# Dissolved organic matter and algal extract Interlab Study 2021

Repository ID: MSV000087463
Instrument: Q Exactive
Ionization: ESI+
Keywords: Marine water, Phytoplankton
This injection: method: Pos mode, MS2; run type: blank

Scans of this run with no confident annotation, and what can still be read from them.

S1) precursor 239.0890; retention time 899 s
89.060 13 C4H9O2+
95.086 3 C7H11+
109.065 3 C7H9O+
111.081 4 C7H11O+
113.964 2
121.101 3
123.042 3 C5H8NaO2+
123.081 5
133.086 5 C6H13O3+
137.096 4
151.075 2
174.966 3
179.070 3
179.107 4
181.084 17 C8H14NaO3+ (loss of C2H2O2)
192.978 3
221.117 3
239.089 100 C10H16NaO5+ (precursor)
ID: [M+Na]+ of C10H16O5; best candidate, uncertain: Lactone G (AA-DEG), O=C1CCCCC(=O)OCCOCCO1. This ion alone may not settle the call.

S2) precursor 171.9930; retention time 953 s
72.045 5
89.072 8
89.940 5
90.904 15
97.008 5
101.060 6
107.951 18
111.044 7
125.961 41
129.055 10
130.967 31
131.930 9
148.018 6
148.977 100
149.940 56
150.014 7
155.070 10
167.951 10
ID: Reads as inorganic or metal-containing ion.

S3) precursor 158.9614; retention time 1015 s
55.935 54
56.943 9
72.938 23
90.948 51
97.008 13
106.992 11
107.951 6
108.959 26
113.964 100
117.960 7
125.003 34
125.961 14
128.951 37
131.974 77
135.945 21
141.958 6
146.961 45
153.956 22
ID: Reads as inorganic or metal-containing ion.
